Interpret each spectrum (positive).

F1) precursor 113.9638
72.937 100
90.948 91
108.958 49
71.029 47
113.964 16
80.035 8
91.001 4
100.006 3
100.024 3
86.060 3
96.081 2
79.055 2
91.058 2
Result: Reads as iron adduct ion (FeC2H4NO+). Estimated probability 0.97. It comes off at 11.3 min.

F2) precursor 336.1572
136.053 100 C5H11ClNO+
124.112 40 C8H14N+
336.157 19 C15H27ClNO5+ (precursor)
123.117 12 C9H15+
81.070 8 C6H9+
242.139 6 C12H20NO4+ loss of C3H7ClO
95.086 4
162.069 3
74.060 3
107.086 2
79.055 2
93.070 2
321.135 1
121.101 1
109.101 1
Result: Tentative composition C15H27ClNO5+. Estimated probability 0.50. It comes off at 11.3 min.
Chance of each structure for C15H26ClNO5 [M+H]+: CC1(C)CC(OC(=O)CCC(=O)O)CC(C)(C)N1OCCCl (in silico), p=15%; none of these, p=85%

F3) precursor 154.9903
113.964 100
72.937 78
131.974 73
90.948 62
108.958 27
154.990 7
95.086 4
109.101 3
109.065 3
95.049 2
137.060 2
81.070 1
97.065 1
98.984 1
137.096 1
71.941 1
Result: Likely inorganic or metal-containing ion. Estimated probability 0.80. It comes off at 11.3 min.

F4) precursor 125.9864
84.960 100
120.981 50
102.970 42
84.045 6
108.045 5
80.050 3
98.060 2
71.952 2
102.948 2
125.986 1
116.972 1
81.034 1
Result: Reads as calcium adduct ion (CaC3H4NO2+). Estimated probability 0.65. It comes off at 11.3 min.

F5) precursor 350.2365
332.226 100 C17H34NO3S+ loss of H2O
250.253 66 C17H32N+ loss of H4O4S
82.065 29 C5H8N+
150.022 14 C4H8NO3S+
96.081 9 C6H10N+
79.055 7 C6H7+
93.070 7 C7H9+
124.006 6 C2H6NO3S+
138.022 6 C3H8NO3S+
81.070 6 C6H9+
83.086 5 C6H11+
95.086 5 C7H11+
107.086 3
97.101 3
121.102 3
110.096 3
135.117 2
81.058 2
109.101 2
236.237 1
132.012 1
350.238 1 C17H36NO4S+ (precursor)
Result: Ion C17H36NO4S+, likely [M+H]+ of C17H35NO4S; structure open. Estimated probability 0.89. It comes off at 11.4 min.

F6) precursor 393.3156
393.314 100 C28H41O+ (precursor)
268.182 63 C19H24O+•
253.159 15 C18H21O+
83.086 8 C6H11+
109.101 7 C8H13+
95.086 7 C7H11+
267.174 7 C19H23O+
81.070 6 C6H9+
107.086 5 C8H11+
211.149 5 C16H19+
121.101 4 C9H13+
93.070 4 C7H9+
97.065 4 C6H9O+
197.132 4 C15H17+
269.189 4 C19H25O+
145.101 4 C11H13+
224.155 4
199.111 3 C14H15O+
123.080 3 C8H11O+
157.101 3 C12H13+
171.117 3 C13H15+
173.095 3 C12H13O+
Result: [M+H]+ of C28H40O; best candidate, uncertain: Ergosta-4,6,8(14),22-tetraen-3-one, CC(C)C(C)C=CC(C)C1CCC2=C3C=CC4=CC(=O)CCC4(C)C3CCC21C. Estimated probability 0.64. It comes off at 11.4 min.
Chance of each structure for C28H40O [M+H]+: Ergosta-4,6,8(14),22-tetraen-3-one, CC(C)C(C)C=CC(C)C1CCC2=C3C=CC4=CC(=O)CCC4(C)C3CCC21C, p=64%; none of these, p=36%

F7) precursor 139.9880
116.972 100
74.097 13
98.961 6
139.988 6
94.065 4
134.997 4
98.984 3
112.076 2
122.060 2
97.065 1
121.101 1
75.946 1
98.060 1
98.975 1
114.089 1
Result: Likely inorganic or metal-containing ion. Estimated probability 0.80. It comes off at 11.5 min.

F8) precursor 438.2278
438.230 100 C26H32NO5+ (precursor)
420.218 78 C26H30NO4+ loss of H2O
389.176 13 C25H25O4+ loss of CH7NO
409.202 8 C25H29O5+ loss of CH3N
362.139 7
286.080 7
271.060 6 C15H11O5+
72.081 5 C4H10N+
286.113 5
377.165 5
342.132 5 C19H20NO5+ loss of C7H12
378.168 4
81.070 4 C6H9+
331.096 3
119.086 3
304.119 3
347.129 2
95.086 2
105.070 2
286.144 2
107.086 2
93.070 2
Result: Tentative composition C26H32NO5+. Estimated probability 0.50. It comes off at 11.5 min.

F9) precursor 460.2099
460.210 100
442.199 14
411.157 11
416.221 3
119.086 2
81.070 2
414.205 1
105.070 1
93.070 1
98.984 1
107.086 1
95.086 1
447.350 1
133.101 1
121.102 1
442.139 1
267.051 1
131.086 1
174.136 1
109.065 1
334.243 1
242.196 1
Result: Mass differences fit H2O to 442.199, CO2 to 416.221. Candidate ion formulas, none certain: C21H35NO8P+ (87% of fragment height); C26H31NNaO5+ (87% of fragment height); C22H35ClNO7+ (87% of fragment height). Top candidate: [M+H]+ of C21H34NO8P. Assuming C21H35NO8P+: assigned ions: 442.199 C21H33NO7P+, 416.221 C20H35NO6P+, 414.205 C20H33NO6P+, 411.157 C20H28O7P+, 133.101 C10H13+, 131.086 C10H11+, 121.102 C9H13+, 119.086 C9H11+, 109.065 C7H9O+, 107.086 C8H11+, 105.070 C8H9+, 98.984 H4O4P+, 95.086 C7H11+, 93.070 C7H9+, 81.070 C6H9+. It comes off at 11.5 min.

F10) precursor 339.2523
339.251 100 C20H35O4+ (precursor)
293.212 24 C18H29O3+ loss of C2H6O
95.086 17 C7H11+
81.070 16 C6H9+
275.201 11 C18H27O2+ loss of C2H8O2
109.101 11 C8H13+
119.086 10 C9H11+
93.070 10 C7H9+
107.086 9 C8H11+
71.086 8 C5H11+
99.081 8 C6H11O+
151.112 8 C10H15O+
123.080 7 C8H11O+
79.055 7 C6H7+
83.086 7 C6H11+
95.049 7 C6H7O+
105.070 6 C8H9+
121.101 6 C9H13+
109.065 6 C7H9O+
137.096 6 C9H13O+
159.117 5 C12H15+
91.054 5 C7H7+
Result: A weak lead: FA 18:3;O2 ethyl ester, C20H34O4, [M+H]+. Estimated probability 0.51. It comes off at 11.5 min.

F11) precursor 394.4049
118.123 100 C6H16NO+
269.186 69
86.097 45 C5H12N+
83.086 43 C6H11+
268.183 37
394.405 29 C26H52NO+ (precursor)
95.086 29 C7H11+
109.102 22 C8H13+
81.070 22 C6H9+
111.117 19 C8H15+
97.101 19 C7H13+
254.162 14
123.080 7 C8H11O+
97.065 6 C6H9O+
270.191 6
134.096 6
250.252 6 C17H32N+
123.117 5 C9H15+
120.081 5
362.067 5
93.070 5 C7H9+
209.078 5
Result: Tentative composition C26H52NO+. This scan alone may not settle the call. Estimated probability 0.70. It comes off at 11.5 min.

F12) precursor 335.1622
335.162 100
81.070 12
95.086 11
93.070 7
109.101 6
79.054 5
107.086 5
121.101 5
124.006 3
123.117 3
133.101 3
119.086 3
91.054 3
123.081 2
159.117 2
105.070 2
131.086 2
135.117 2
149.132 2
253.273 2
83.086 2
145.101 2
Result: Fragments with one fitting formula: 159.117 C12H15+, 149.132 C11H17+, 145.101 C11H13+, 135.117 C10H15+, 133.101 C10H13+, 131.086 C10H11+, 123.117 C9H15+, 121.101 C9H13+, 119.086 C9H11+, 109.101 C8H13+, 107.086 C8H11+, 105.070 C8H9+, 95.086 C7H11+, 93.070 C7H9+, 91.054 C7H7+, 83.086 C6H11+, 81.070 C6H9+, 79.054 C6H7+. Possible markers: 91.054 (benzyl or tropylium). It comes off at 11.6 min.

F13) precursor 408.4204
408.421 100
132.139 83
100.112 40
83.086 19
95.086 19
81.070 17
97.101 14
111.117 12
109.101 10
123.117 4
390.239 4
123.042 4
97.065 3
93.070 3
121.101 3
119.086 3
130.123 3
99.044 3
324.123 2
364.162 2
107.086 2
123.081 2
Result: Candidate ion formulas, none certain: C27H54NO+ (86% of fragment height). Top candidate: [M+H]+ of C27H53NO. Assuming C27H54NO+: fragments: 132.139 C7H18NO+, 123.117 C9H15+, 111.117 C8H15+, 109.101 C8H13+, 100.112 C6H14N+, 97.101 C7H13+, 95.086 C7H11+, 83.086 C6H11+, 81.070 C6H9+. It comes off at 11.6 min.

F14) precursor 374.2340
374.234 100 C17H37NNaO4S+ (precursor)
356.224 73 C17H35NNaO3S+ loss of H2O
339.197 35
104.962 30 H2NaO3S+
145.988 16 C2H5NNaO3S+
81.070 12 C6H9+
95.086 10 C7H11+
275.234 9
109.101 8 C8H13+
83.086 5 C6H11+
97.101 5 C7H13+
259.241 5
123.117 4 C9H15+
252.269 4
274.251 4
96.045 2
111.117 1
70.065 1
276.266 1
355.375 1
315.914 1
156.860 1
Result: Tentative composition C17H37NNaO4S+. Estimated probability 0.66. It comes off at 11.6 min.

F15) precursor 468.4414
468.442 100 C29H58NO3+ (precursor)
368.353 58 C23H46NO2+
311.294 57 C20H39O2+
102.091 31 C5H12NO+
85.065 9 C5H9O+
328.321 7 C20H42NO2+
84.081 6 C5H10N+
81.070 5 C6H9+
123.117 3 C9H15+
83.086 3 C6H11+
95.086 3 C7H11+
85.101 2
128.107 2
412.380 2
71.086 1
97.101 1
184.169 1
Result: Likely CCCCCCCCCCCCCCCCCC(=O)OCCN1C(C)(C)CC(O)CC1(C)C or a close isomer (C29H57NO3, [M+H]+). Estimated probability 0.71. It comes off at 11.7 min.
Chance of each structure for C29H57NO3 [M+H]+: CCCCCCCCCCCCCCCCCC(=O)OCCN1C(C)(C)CC(O)CC1(C)C, p=71%; none of these, p=29%

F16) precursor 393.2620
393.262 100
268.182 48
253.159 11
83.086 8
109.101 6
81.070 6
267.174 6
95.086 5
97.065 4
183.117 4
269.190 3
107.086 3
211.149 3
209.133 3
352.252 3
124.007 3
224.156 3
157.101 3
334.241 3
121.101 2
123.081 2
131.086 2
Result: Fragments with one fitting formula: 157.101 C12H13+, 121.101 C9H13+, 109.101 C8H13+, 107.086 C8H11+, 95.086 C7H11+, 83.086 C6H11+, 81.070 C6H9+. It comes off at 11.7 min.

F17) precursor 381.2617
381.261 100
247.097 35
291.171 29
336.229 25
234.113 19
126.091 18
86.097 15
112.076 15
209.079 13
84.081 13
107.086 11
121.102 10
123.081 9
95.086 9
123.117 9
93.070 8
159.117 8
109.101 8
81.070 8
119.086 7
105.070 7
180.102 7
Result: Fragments with one fitting formula: 159.117 C12H15+, 123.117 C9H15+, 121.102 C9H13+, 119.086 C9H11+, 109.101 C8H13+, 107.086 C8H11+, 105.070 C8H9+, 95.086 C7H11+, 93.070 C7H9+, 86.097 C5H12N+, 84.081 C5H10N+, 81.070 C6H9+. Possible markers: 86.097 (leucine or isoleucine immonium), 84.081 (lysine or pipecolate immonium). It comes off at 11.8 min.

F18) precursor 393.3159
393.316 100 C28H41O+ (precursor)
268.182 73 C19H24O+•
253.159 15 C18H21O+
83.086 12 C6H11+
109.101 10 C8H13+
95.086 9 C7H11+
81.070 8 C6H9+
267.174 6 C19H23O+
269.190 5 C19H25O+
183.117 5 C14H15+
97.065 4 C6H9O+
199.112 4 C14H15O+
211.148 4 C16H19+
197.133 4 C15H17+
121.101 4 C9H13+
123.081 4 C8H11O+
119.086 4 C9H11+
123.117 4 C9H15+
107.086 3 C8H11+
93.070 3 C7H9+
209.133 3 C16H17+
171.117 3
Result: [M+H]+ of C28H40O; best candidate, uncertain: Ergosta-4,6,8(14),22-tetraen-3-one, CC(C)C(C)C=CC(C)C1CCC2=C3C=CC4=CC(=O)CCC4(C)C3CCC21C. Estimated probability 0.64. It comes off at 11.8 min.
Chance of each structure for C28H40O [M+H]+: Ergosta-4,6,8(14),22-tetraen-3-one, CC(C)C(C)C=CC(C)C1CCC2=C3C=CC4=CC(=O)CCC4(C)C3CCC21C, p=64%; none of these, p=36%

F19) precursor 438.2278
438.230 100 C26H32NO5+ (precursor)
133.065 58 C9H9O+
119.086 58 C9H11+
173.133 47 C13H17+
203.143 29 C14H19O+
208.097 22 C11H14NO3+
84.045 19 C4H6NO+
410.233 16 C25H32NO4+ loss of CO
201.127 14 C14H17O+
131.085 11 C10H11+
232.134 10 C14H18NO2+
180.103 10 C10H14NO2+
147.117 9 C11H15+
175.149 8 C13H19+
107.086 7 C8H11+
105.070 7 C8H9+
145.102 7 C11H13+
93.070 6 C7H9+
133.102 6 C10H13+
81.070 6 C6H9+
158.110 5
95.086 5 C7H11+
Result: Tentative composition C26H32NO5+. Estimated probability 0.69. It comes off at 11.9 min.

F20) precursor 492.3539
84.045 100 C4H6NO+
144.066 33 C6H10NO3+
400.307 29 C22H42NO5+ loss of C3H8O3
322.274 29
126.055 24 C6H8NO2+
96.044 22 C5H6NO+
334.274 10
382.296 7 C22H40NO4+
99.045 5 C5H7O2+
98.060 3
95.086 3
81.070 2
107.086 2
109.101 2
109.029 2
97.065 2
447.350 2
258.114 2
240.103 2
258.170 1
112.981 1
121.140 1
Result: Ion C25H50NO8+, likely [M+H]+ of C25H49NO8; structure open. Estimated probability 0.80. It comes off at 12.0 min.
Chance of each structure for C25H49NO8 [M+H]+: CCCCCCCCCCCCCCCC(=O)NC1C(OCC(O)CO)OC(CO)C(O)C1O (in silico), p=17%; none of these, p=83%

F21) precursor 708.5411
162.076 100 C6H12NO4+
708.543 63 C41H74NO8+ (precursor)
132.102 30 C6H14NO2+
144.066 12 C6H10NO3+
126.055 11 C6H8NO2+
72.045 10 C3H6NO+
180.087 9 C6H14NO5+
84.045 9 C4H6NO+
95.086 8 C7H11+
96.045 7 C5H6NO+
98.060 7 C5H8NO+
81.070 5 C6H9+
690.532 5 C41H72NO7+ loss of H2O
107.086 4
109.101 4
121.101 3
204.087 2
97.028 2
80.050 2
127.039 2
672.519 2
85.029 2
Result: Likely Bacteriohopanetetrol carbapseudopentose ether, CC(CCC(O)C(O)C(O)COC1C(N)C(O)C(O)C1(O)CO)C1CCC2(C)C1CCC1(C)C2CCC2C3(C)CCCC(C)(C)C3CCC21C or a close isomer (C41H73NO8, [M+H]+). Class: Prenol lipids. Estimated probability 0.79. It comes off at 12.0 min.
Chance of each structure for C41H73NO8 [M+H]+: Bacteriohopanetetrol carbapseudopentose ether, CC(CCC(O)C(O)C(O)COC1C(N)C(O)C(O)C1(O)CO)C1CCC2(C)C1CCC1(C)C2CCC2C3(C)CCCC(C)(C)C3CCC21C, p=37%; Bacteriohopanetetrol glucosamine, CC(CCC(O)C(O)C(O)COC1OC(CO)C(O)C(O)C1N)C1CCC2(C)C1CCC1(C)C2CCC2C3(C)CCCC(C)(C)C3CCC21C, p=5%; CC(CCC(O)C(O)C(O)COC1OC(CN)C(O)C(O)C1O)C1CCC2(C)C1CCC1(C)C2CCC2C3(C)CCCC(C)(C)C3CCC21C, p=3%; none of these, p=55%

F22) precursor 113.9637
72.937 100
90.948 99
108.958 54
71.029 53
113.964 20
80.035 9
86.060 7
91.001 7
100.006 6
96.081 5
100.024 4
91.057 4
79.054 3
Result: Reads as iron adduct ion (FeC2H4NO+). Estimated probability 0.97. It comes off at 12.0 min.

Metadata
Source given for the study: Solanum lycopersicum
MS platform: Q Exactive
Material: soil
Extract: methanol-water (1:1)
Method: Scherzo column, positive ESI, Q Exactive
Data set: Tomato Endophyte Positive Mode
